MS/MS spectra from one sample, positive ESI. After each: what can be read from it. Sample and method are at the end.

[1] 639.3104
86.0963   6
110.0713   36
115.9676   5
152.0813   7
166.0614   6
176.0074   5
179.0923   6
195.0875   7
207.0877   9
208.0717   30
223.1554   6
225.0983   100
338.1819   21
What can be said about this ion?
Ion formula probably C27H43N8O10+. Confidence 0.62. RT = 2.3 min.
Peak formulas, by exact mass: 86.0963: C5H12N+; 110.0713: C5H8N3+; 152.0813: C7H10N3O+; 166.0614: C7H8N3O2+; 179.0923: C8H11N4O+; 195.0875: C8H11N4O2+; 207.0877: C9H11N4O2+; 208.0717: C9H10N3O3+; 223.1554: C11H19N4O+; 225.0983: C9H13N4O3+; 338.1819: C15H24N5O4+

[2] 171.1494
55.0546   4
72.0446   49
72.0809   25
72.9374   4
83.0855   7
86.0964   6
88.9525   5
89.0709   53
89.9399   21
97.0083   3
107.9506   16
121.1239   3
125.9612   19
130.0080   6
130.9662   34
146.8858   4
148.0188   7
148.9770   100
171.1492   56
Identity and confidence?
Ion formula probably C9H19N2O+. RT = 2.3 min

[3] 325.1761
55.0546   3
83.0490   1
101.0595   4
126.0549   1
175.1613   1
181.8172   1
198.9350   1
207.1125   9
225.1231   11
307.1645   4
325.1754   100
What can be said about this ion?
Ion formula probably C16H25N2O5+. A better scan would help confirm this. Confidence 0.74. RT = 2.4 min.
Peak formulas, by exact mass: 55.0546: C4H7+; 83.0490: C5H7O+; 101.0595: C5H9O2+; 126.0549: C6H8NO2+; 207.1125: C11H15N2O2+; 225.1231: C11H17N2O3+; 307.1645: C16H23N2O4+; 325.1754: precursor

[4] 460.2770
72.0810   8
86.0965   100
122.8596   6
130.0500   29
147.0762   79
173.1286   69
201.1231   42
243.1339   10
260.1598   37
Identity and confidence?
Ion C20H38N5O7+, likely [M+H]+ of C20H37N5O7; structure open. Confidence 0.84. RT = 2.4 min.
Peak formulas, by exact mass: 72.0810: C4H10N+; 86.0965: C5H12N+; 130.0500: C5H8NO3+; 147.0762: C5H11N2O3+; 173.1286: C8H17N2O2+; 201.1231: C9H17N2O3+; 243.1339: C11H19N2O4+; 260.1598: C11H22N3O4+

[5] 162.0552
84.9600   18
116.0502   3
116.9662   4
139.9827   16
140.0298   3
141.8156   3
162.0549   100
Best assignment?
Ion formula probably C9H8NO2+. A better scan would help confirm this. RT = 2.5 min

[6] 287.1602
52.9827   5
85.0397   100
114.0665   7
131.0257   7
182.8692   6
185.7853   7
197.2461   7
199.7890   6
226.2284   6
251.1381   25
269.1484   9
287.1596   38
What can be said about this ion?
Ion formula probably C13H23N2O5+. A better scan would help confirm this. Confidence 0.70. RT = 2.6 min.
Peak formulas, by exact mass: 85.0397: C3H5N2O+; 251.1381: C13H19N2O3+; 269.1484: C13H21N2O4+; 287.1596: precursor

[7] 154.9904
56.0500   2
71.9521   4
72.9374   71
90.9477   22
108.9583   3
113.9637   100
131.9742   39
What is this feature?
Likely inorganic or metal-containing ion. Confidence 0.80. RT = 2.7 min

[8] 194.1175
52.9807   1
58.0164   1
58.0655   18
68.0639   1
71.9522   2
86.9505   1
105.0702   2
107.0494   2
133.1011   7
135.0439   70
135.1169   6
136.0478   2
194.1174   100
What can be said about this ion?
[M]+ of C11H16NO2; best candidate, uncertain: (4-carboxyphenyl)methyl-trimethylazanium, C[N+](C)(C)Cc1ccc(C(=O)O)cc1. Confidence 0.56. RT = 2.7 min.
Peak formulas, by exact mass: 58.0655: C3H8N+; 133.1011: C10H13+; 135.0439: C8H7O2+; 135.1169: C10H15+; 194.1174: precursor
Structure candidates for C11H16NO2 [M]+, most likely first: (4-carboxyphenyl)methyl-trimethylazanium, C[N+](C)(C)Cc1ccc(C(=O)O)cc1 56%; (3-carboxyphenyl)methyl-trimethylazanium, C[N+](C)(C)Cc1cccc(C(=O)O)c1 6%; other 38%

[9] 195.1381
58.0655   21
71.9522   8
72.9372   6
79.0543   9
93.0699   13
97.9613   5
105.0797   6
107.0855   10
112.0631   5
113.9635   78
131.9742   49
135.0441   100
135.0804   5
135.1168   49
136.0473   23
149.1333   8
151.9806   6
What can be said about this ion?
Ion C12H19O2+, likely [M+H]+ of C12H18O2; structure open. Much of the strong signal is not assigned to this ion. RT = 2.7 min

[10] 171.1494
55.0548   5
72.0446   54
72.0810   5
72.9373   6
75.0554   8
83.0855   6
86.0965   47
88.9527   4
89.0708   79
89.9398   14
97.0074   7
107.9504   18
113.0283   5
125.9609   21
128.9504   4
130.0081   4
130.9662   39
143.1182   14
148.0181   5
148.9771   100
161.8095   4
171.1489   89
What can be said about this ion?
Ion formula probably C9H19N2O+. Confidence 0.86. RT = 2.7 min.
Peak formulas, by exact mass: 55.0548: C4H7+; 72.0446: C3H6NO+; 72.0810: C4H10N+; 75.0554: C2H7N2O+; 83.0855: C6H11+; 86.0965: C5H12N+; 89.0708: C3H9N2O+; 143.1182: C7H15N2O+; 171.1489: precursor

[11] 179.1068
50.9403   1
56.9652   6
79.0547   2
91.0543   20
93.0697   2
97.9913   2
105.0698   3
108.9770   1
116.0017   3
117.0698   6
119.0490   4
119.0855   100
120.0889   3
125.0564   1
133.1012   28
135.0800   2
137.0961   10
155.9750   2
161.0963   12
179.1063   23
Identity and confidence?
Ion C11H15O2+, likely [M+H]+ of C11H14O2; structure open. Confidence 0.78. RT = 2.7 min.
Peak formulas, by exact mass: 91.0543: C7H7+; 117.0698: C9H9+; 119.0855: C9H11+; 133.1012: C10H13+; 137.0961: C9H13O+; 161.0963: C11H13O+; 179.1063: precursor

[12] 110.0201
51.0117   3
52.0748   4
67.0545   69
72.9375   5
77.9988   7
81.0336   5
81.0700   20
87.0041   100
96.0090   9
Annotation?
Reads as magnesium adduct ion (MgC2H4N3O+). A better scan would help confirm this. Confidence 0.90. RT = 2.7 min

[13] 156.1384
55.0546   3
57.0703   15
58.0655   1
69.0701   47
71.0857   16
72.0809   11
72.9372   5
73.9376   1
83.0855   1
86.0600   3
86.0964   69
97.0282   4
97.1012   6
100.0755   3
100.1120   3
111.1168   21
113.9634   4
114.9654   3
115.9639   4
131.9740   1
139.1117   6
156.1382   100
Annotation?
A weak lead: FA 9:1 amide, C9H17NO, [M+H]+. Confidence 0.56. RT = 2.7 min.
Peak formulas, by exact mass: 55.0546: C4H7+; 57.0703: C4H9+; 69.0701: C5H9+; 71.0857: C5H11+; 72.0809: C4H10N+; 86.0964: C5H12N+; 97.1012: C7H13+; 100.0755: C5H10NO+; 100.1120: C6H14N+; 111.1168: C8H15+; 139.1117: C9H15O+; 156.1382: precursor

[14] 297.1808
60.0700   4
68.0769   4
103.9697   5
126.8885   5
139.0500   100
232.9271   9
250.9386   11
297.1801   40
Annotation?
Ion formula probably C15H25N2O4+. This ion alone may not settle the call. Confidence 0.59. RT = 2.8 min.
Peak formulas, by exact mass: 139.0500: C6H7N2O2+; 297.1801: precursor

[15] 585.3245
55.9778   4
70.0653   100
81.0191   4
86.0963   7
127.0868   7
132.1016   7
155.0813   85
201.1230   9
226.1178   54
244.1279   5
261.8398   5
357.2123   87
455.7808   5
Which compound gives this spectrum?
Ion C26H45N6O9+, likely [M+H]+ of C26H44N6O9; structure open. Confidence 0.89. RT = 3.0 min.
Peak formulas, by exact mass: 70.0653: C4H8N+; 86.0963: C5H12N+; 127.0868: C6H11N2O+; 132.1016: C6H14NO2+; 155.0813: C7H11N2O2+; 201.1230: C9H17N2O3+; 226.1178: C10H16N3O3+

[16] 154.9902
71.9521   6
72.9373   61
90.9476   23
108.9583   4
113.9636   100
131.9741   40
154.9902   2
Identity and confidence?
Likely inorganic or metal-containing ion. Confidence 0.80. RT = 3.0 min

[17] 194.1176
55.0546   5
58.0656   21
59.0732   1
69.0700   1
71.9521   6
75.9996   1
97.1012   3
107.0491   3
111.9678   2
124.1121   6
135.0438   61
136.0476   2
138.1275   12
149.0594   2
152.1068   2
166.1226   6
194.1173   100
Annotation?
[M]+ of C11H16NO2; best candidate, uncertain: (4-carboxyphenyl)methyl-trimethylazanium, C[N+](C)(C)Cc1ccc(C(=O)O)cc1. Confidence 0.55. RT = 3.0 min.
Peak formulas, by exact mass: 55.0546: C4H7+; 58.0656: C3H8N+; 97.1012: C7H13+; 107.0491: C7H7O+; 124.1121: C8H14N+; 135.0438: C8H7O2+; 138.1275: C9H16N+; 166.1226: C10H16NO+; 194.1173: precursor
Structure candidates for C11H16NO2 [M]+, most likely first: (4-carboxyphenyl)methyl-trimethylazanium, C[N+](C)(C)Cc1ccc(C(=O)O)cc1 55%; (3-carboxyphenyl)methyl-trimethylazanium, C[N+](C)(C)Cc1cccc(C(=O)O)c1 6%; other 39%

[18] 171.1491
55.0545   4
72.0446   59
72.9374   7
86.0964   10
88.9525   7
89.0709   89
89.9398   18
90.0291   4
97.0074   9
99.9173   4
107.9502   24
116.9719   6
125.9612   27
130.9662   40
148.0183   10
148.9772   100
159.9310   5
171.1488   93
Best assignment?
Ion formula probably C9H19N2O+. RT = 3.0 min

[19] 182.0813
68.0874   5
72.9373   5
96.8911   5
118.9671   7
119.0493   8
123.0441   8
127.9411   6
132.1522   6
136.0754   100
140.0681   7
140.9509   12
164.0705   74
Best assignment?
Ion C9H12NO3+, likely [M+H]+ of C9H11NO3; structure open. Confidence 0.86. RT = 3.1 min.
Peak formulas, by exact mass: 119.0493: C8H7O+; 123.0441: C7H7O2+; 136.0754: C8H10NO+; 164.0705: C9H10NO2+
Structure candidates for C9H11NO3 [M+H]+, most likely first: Tyrosine, NC(Cc1ccc(O)cc1)C(=O)O 13%; other 87%

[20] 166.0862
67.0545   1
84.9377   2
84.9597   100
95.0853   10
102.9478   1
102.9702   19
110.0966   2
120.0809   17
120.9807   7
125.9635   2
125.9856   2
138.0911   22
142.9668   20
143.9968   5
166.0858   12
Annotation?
Composition C9H12NO2+; not identified further. Much of the strong signal is not assigned to this ion. RT = 3.3 min

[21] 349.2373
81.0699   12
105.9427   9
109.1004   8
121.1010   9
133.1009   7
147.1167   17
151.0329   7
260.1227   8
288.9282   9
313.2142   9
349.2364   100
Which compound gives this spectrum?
Ion formula probably C21H33O4+. Confidence 0.81. RT = 3.3 min.
Peak formulas, by exact mass: 81.0699: C6H9+; 109.1004: C8H13+; 121.1010: C9H13+; 133.1009: C10H13+; 147.1167: C11H15+; 349.2364: precursor
Structure candidates for C21H32O4 [M+H]+, most likely first: CC(=O)C1CCC2C1(C)CCC1C23CCC2(O)CC(O)CCC12CO3 11%; Topsentolide C2, CCC=CCC=CCC(O)C(C=CC1CC=CCCCC(=O)O1)OC 5%; C=C1CCC2C(C)(CO)C(O)CCC2(C)C1CC(C)C1=CCOC1=O 4%; other 80%

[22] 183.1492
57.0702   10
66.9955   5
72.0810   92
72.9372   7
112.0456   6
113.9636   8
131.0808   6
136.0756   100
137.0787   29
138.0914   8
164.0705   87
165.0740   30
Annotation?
Composition C10H19N2O+; not identified further. Much of the strong signal is not assigned to this ion. RT = 3.3 min

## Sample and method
Organism or sample type: Rattus norvegicus
Acquired on: Q Exactive
Setting: site NY
Extract: 50% MeOH
Material: cecum
Method: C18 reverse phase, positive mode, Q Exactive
Project: CMI - SEED - Cecum Metabolomics
Keywords: rat, cecum, SEED, CMI
